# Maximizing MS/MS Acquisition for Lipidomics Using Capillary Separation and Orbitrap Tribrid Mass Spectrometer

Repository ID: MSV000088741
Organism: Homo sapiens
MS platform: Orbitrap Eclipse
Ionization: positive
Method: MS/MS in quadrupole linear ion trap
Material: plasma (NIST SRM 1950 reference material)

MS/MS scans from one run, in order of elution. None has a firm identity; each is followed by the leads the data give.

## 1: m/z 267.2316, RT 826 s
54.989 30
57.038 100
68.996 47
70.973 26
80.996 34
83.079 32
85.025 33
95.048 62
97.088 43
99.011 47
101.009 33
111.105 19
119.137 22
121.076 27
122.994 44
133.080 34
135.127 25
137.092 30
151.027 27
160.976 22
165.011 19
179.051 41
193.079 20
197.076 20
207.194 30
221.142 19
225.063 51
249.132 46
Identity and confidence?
Best ion formula, uncertain: C17H31O2+. Much of the strong signal is not assigned to this ion.

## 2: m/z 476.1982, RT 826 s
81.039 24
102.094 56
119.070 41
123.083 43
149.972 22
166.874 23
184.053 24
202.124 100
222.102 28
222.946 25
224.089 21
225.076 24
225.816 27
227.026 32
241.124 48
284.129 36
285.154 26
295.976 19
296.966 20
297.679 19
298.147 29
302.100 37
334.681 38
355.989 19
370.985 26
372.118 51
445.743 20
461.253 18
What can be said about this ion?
No confident formula. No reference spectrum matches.

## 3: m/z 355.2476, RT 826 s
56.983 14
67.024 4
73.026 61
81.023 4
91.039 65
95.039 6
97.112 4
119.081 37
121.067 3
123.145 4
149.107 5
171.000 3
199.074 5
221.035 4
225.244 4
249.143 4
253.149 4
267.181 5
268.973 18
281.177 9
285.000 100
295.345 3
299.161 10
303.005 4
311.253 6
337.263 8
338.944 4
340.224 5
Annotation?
No confident formula. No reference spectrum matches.

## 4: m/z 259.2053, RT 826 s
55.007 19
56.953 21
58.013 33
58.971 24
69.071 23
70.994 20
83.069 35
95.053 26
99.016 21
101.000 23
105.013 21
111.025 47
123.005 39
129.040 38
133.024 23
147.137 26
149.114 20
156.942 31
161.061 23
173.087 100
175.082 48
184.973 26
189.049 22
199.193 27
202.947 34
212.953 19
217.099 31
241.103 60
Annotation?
Best ion formula, uncertain: C18H27O+. This scan alone may not settle the call.

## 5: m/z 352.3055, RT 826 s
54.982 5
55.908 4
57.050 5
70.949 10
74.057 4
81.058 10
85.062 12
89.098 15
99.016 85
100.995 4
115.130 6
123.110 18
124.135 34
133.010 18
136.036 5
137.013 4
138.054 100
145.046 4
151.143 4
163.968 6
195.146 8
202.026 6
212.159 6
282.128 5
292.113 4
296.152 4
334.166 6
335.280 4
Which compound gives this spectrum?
Best ion formula, uncertain: C18H42NO5+. This scan alone may not settle the call. Much of the strong signal is not assigned to this ion.

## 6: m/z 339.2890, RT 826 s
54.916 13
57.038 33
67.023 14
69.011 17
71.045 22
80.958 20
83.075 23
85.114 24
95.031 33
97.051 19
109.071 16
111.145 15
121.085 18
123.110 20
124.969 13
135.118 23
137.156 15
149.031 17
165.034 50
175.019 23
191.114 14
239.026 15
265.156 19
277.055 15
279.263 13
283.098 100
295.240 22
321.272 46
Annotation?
No confident formula. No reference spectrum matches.

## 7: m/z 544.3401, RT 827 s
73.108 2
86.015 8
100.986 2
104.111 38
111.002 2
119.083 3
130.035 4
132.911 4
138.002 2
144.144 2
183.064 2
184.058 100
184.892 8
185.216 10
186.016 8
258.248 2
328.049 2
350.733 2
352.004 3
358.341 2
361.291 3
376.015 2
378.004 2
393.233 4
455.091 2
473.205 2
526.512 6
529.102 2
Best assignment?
Best ion formula, uncertain: C28H51NO7P+.

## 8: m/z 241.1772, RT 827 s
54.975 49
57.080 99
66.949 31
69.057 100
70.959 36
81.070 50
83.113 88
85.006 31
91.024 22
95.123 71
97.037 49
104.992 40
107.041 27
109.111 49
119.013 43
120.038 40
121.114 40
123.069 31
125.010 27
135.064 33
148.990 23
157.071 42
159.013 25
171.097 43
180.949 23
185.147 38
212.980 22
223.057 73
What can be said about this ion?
No confident formula. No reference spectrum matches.

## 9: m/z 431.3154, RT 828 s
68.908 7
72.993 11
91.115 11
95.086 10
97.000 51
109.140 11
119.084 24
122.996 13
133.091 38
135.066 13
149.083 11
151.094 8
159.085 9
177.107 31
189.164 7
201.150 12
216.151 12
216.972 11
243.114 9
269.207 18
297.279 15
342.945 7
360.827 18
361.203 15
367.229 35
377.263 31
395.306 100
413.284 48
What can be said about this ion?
Best ion formula, uncertain: C27H43O4+. Much of the strong signal is not assigned to this ion.

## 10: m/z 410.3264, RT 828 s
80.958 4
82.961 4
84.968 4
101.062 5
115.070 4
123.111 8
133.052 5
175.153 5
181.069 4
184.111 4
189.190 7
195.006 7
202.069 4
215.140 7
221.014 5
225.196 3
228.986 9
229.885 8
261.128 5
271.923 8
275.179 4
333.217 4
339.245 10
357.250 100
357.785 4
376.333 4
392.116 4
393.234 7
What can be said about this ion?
Best ion formula, uncertain: C24H44NO4+. Much of the strong signal is not assigned to this ion.

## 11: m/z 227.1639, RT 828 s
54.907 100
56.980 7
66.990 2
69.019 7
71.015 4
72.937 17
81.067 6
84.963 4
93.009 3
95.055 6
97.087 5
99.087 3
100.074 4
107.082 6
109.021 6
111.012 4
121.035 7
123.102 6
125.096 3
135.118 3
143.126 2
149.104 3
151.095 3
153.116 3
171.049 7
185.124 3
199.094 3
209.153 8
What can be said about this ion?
Best ion formula, uncertain: C13H23O3+. This scan alone may not settle the call. Much of the strong signal is not assigned to this ion.

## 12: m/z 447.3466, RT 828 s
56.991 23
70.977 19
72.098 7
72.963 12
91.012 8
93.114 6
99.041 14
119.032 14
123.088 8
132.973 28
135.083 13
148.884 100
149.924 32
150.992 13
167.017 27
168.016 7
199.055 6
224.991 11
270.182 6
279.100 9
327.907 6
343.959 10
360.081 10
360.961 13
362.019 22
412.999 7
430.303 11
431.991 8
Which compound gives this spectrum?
Best ion formula, uncertain: C28H47O4+. Much of the strong signal is not assigned to this ion.

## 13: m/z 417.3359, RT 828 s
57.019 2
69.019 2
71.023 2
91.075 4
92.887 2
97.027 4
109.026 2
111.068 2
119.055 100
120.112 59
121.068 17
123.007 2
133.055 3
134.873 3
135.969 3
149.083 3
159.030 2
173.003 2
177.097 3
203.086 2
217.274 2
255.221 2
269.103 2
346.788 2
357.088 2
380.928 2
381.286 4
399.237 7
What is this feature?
Ion formula C27H45O3+; adduct and structure open. This scan alone may not settle the call. Much of the strong signal is not assigned to this ion.

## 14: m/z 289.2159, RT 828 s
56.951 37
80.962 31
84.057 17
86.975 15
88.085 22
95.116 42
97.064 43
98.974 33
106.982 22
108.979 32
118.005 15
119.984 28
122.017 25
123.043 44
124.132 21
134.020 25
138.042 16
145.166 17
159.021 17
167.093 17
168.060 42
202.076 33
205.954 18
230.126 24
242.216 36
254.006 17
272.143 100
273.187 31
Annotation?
Best ion formula, uncertain: C19H29O2+. Much of the strong signal is not assigned to this ion.

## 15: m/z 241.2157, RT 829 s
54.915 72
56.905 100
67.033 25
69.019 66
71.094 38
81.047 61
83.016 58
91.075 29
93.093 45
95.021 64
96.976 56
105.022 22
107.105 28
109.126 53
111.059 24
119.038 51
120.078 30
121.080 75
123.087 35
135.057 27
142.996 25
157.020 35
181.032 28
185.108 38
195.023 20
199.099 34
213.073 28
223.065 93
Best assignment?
No confident formula. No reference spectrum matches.

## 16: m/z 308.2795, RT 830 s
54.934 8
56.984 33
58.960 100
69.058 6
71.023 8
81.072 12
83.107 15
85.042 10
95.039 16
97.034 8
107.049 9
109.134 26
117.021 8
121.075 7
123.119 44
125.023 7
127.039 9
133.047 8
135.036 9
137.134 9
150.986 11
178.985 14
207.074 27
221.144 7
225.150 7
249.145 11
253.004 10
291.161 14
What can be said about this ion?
No confident formula. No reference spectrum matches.

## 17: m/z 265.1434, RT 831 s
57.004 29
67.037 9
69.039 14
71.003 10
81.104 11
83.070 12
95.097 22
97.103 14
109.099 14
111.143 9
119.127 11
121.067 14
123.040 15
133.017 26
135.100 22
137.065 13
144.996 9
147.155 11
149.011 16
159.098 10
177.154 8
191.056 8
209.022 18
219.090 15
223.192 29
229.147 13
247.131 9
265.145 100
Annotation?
Mass differences fit H2O to 247.131. No confident formula. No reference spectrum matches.

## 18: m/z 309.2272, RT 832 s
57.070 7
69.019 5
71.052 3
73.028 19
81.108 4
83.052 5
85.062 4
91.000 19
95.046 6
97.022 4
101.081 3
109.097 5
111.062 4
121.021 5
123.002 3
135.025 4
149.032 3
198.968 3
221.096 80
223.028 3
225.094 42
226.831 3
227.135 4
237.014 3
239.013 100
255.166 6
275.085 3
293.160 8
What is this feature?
No confident formula. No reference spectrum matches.

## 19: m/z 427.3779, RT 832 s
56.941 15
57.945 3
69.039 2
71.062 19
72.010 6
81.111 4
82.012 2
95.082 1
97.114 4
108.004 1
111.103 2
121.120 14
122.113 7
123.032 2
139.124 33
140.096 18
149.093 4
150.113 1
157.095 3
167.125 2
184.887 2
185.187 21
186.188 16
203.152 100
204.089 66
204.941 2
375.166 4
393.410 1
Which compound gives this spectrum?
Ion formula C26H51O4+; adduct and structure open. This scan alone may not settle the call. Much of the strong signal is not assigned to this ion.
